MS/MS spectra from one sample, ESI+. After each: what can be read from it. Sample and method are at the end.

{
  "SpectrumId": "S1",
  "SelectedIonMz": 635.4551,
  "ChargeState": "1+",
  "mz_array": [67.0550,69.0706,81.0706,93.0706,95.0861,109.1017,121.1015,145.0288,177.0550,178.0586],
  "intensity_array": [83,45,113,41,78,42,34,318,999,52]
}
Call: Low-mass fragments fit 95.0861 C7H11+, 81.0706 C6H9+, 67.0550 C5H7+. Formula: undetermined. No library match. It comes off at 8.5 min.

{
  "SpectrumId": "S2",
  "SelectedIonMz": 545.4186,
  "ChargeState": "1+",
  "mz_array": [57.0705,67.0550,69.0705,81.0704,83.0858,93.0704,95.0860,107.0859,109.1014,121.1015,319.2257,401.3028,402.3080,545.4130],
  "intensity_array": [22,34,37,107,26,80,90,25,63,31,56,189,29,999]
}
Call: Low-mass fragments fit 109.1014 C8H13+, 107.0859 C8H11+, 95.0860 C7H11+, 93.0704 C7H9+, 83.0858 C6H11+, 81.0704 C6H9+, 69.0705 C5H9+, 67.0550 C5H7+, 57.0705 C4H9+. Formula: undetermined. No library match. It comes off at 8.5 min.

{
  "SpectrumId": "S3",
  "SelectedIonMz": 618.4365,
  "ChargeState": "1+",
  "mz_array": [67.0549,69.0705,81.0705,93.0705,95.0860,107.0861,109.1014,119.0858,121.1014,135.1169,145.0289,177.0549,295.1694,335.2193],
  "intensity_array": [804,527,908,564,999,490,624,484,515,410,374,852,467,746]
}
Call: Low-mass fragments fit 135.1169 C10H15+, 119.0858 C9H11+, 109.1014 C8H13+, 107.0861 C8H11+, 95.0860 C7H11+, 93.0705 C7H9+, 81.0705 C6H9+, 69.0705 C5H9+, 67.0549 C5H7+. Formula: undetermined. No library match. It comes off at 8.4 min.

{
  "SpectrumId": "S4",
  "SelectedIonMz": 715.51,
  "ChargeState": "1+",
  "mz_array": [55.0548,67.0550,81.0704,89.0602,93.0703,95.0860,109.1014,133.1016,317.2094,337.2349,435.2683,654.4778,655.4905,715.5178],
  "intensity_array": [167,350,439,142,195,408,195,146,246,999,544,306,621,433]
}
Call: Low-mass fragments fit 133.1016 C10H13+, 109.1014 C8H13+, 95.0860 C7H11+, 93.0703 C7H9+, 89.0602 C4H9O2+, 81.0704 C6H9+, 67.0550 C5H7+, 55.0548 C4H7+. Formula: undetermined. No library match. It comes off at 8.8 min.

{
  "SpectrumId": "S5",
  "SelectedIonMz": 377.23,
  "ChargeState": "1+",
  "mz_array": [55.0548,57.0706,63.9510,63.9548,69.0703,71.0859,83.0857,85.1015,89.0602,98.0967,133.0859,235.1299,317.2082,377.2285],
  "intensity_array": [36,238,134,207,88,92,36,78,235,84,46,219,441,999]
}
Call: Low-mass fragments fit 98.0967 C6H12N+, 89.0602 C4H9O2+, 85.1015 C6H13+, 83.0857 C6H11+, 71.0859 C5H11+, 69.0703 C5H9+, 57.0706 C4H9+, 55.0548 C4H7+. Formula: undetermined. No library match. It comes off at 8.5 min.

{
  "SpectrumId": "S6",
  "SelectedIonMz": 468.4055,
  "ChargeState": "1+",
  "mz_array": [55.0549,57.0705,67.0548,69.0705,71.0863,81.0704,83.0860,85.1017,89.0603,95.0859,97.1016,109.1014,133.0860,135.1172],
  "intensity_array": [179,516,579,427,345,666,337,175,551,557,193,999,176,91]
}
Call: Low-mass fragments fit 135.1172 C10H15+, 133.0860 C6H13O3+, 109.1014 C8H13+, 97.1016 C7H13+, 95.0859 C7H11+, 89.0603 C4H9O2+, 85.1017 C6H13+, 83.0860 C6H11+, 81.0704 C6H9+, 71.0863 C5H11+, 69.0705 C5H9+, 67.0548 C5H7+, 57.0705 C4H9+, 55.0549 C4H7+. Formula: undetermined. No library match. It comes off at 8.4 min.

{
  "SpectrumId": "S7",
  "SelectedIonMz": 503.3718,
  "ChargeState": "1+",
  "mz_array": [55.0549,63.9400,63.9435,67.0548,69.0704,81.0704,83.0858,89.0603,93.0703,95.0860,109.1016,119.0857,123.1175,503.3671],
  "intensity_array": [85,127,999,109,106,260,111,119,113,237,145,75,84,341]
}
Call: Low-mass fragments fit 123.1175 C9H15+, 119.0857 C9H11+, 109.1016 C8H13+, 95.0860 C7H11+, 93.0703 C7H9+, 89.0603 C4H9O2+, 83.0858 C6H11+, 81.0704 C6H9+, 69.0704 C5H9+, 67.0548 C5H7+, 55.0549 C4H7+. Formula: undetermined. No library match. It comes off at 8.6 min.

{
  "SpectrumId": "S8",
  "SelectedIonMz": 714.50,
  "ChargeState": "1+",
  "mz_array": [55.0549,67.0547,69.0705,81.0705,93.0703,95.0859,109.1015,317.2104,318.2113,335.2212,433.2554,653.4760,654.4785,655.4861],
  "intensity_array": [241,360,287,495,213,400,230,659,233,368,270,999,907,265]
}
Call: Low-mass fragments fit 109.1015 C8H13+, 95.0859 C7H11+, 93.0703 C7H9+, 81.0705 C6H9+, 69.0705 C5H9+, 67.0547 C5H7+, 55.0549 C4H7+. Formula: undetermined. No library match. It comes off at 8.7 min.

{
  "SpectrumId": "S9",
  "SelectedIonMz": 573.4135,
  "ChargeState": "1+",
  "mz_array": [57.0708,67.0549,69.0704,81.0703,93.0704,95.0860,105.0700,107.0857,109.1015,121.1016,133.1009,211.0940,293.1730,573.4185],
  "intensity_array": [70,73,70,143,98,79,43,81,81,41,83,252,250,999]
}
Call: Low-mass fragments fit 133.1009 C10H13+, 109.1015 C8H13+, 107.0857 C8H11+, 105.0700 C8H9+, 95.0860 C7H11+, 93.0704 C7H9+, 81.0703 C6H9+, 69.0704 C5H9+, 67.0549 C5H7+. Formula: undetermined. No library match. It comes off at 8.5 min.

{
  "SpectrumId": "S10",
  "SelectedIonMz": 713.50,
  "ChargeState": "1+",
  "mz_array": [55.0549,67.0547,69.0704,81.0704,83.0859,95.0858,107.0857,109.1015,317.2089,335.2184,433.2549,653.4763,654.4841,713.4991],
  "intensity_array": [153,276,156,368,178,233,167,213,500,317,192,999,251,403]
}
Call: Low-mass fragments fit 109.1015 C8H13+, 107.0857 C8H11+, 95.0858 C7H11+, 83.0859 C6H11+, 81.0704 C6H9+, 69.0704 C5H9+, 67.0547 C5H7+, 55.0549 C4H7+. Formula: undetermined. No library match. It comes off at 8.7 min.

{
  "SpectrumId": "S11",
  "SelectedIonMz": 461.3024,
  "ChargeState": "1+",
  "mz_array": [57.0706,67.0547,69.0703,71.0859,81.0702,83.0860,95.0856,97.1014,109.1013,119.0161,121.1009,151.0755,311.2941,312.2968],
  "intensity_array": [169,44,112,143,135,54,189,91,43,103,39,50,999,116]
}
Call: Low-mass fragments fit 97.1014 C7H13+, 95.0856 C7H11+, 83.0860 C6H11+, 81.0702 C6H9+, 71.0859 C5H11+, 69.0703 C5H9+, 57.0706 C4H9+. Formula: undetermined. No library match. It comes off at 8.5 min.

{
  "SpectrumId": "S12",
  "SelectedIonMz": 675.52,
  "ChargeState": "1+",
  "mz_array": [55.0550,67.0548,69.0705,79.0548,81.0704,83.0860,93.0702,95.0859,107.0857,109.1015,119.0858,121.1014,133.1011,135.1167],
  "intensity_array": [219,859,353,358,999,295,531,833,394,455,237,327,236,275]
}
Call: Low-mass fragments fit 135.1167 C10H15+, 133.1011 C10H13+, 119.0858 C9H11+, 109.1015 C8H13+, 107.0857 C8H11+, 95.0859 C7H11+, 93.0702 C7H9+, 83.0860 C6H11+, 81.0704 C6H9+, 79.0548 C6H7+, 69.0705 C5H9+, 67.0548 C5H7+, 55.0550 C4H7+. Formula: undetermined. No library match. It comes off at 8.6 min.

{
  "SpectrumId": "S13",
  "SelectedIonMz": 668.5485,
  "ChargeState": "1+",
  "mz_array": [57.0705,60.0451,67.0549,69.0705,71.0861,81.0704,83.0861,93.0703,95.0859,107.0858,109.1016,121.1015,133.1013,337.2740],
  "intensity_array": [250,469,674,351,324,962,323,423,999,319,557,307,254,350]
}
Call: Low-mass fragments fit 133.1013 C10H13+, 109.1016 C8H13+, 107.0858 C8H11+, 95.0859 C7H11+, 93.0703 C7H9+, 83.0861 C6H11+, 81.0704 C6H9+, 71.0861 C5H11+, 69.0705 C5H9+, 67.0549 C5H7+, 60.0451 C2H6NO+, 57.0705 C4H9+. Formula: undetermined. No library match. It comes off at 8.5 min.

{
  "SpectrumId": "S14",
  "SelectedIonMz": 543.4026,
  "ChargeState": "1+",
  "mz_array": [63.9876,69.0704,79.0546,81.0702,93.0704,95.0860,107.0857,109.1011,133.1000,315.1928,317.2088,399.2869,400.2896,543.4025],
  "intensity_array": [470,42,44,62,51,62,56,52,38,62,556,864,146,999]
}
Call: Low-mass fragments fit 109.1011 C8H13+, 107.0857 C8H11+, 95.0860 C7H11+, 93.0704 C7H9+, 81.0702 C6H9+, 79.0546 C6H7+. Formula: undetermined. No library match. It comes off at 8.6 min.

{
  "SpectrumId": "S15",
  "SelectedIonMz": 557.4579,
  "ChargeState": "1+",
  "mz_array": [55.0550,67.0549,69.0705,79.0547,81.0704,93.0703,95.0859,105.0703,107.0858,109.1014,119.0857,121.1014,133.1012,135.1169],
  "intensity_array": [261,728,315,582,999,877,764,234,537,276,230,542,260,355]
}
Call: Low-mass fragments fit 135.1169 C10H15+, 133.1012 C10H13+, 119.0857 C9H11+, 109.1014 C8H13+, 107.0858 C8H11+, 105.0703 C8H9+, 95.0859 C7H11+, 93.0703 C7H9+, 81.0704 C6H9+, 79.0547 C6H7+, 69.0705 C5H9+, 67.0549 C5H7+, 55.0550 C4H7+. Formula: undetermined. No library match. It comes off at 8.5 min.

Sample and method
Organism: Euphorbiaceae
MS platform: Q-Exactive Plus
Preparation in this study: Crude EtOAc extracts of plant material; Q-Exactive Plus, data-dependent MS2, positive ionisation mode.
Extract: ethyl acetate
Material: plant crude extract
Method: Q-Exactive Plus, ddMS2, positive mode
Setting: New Caledonia
Data set: New Caledonian Euphorbiaceae part1
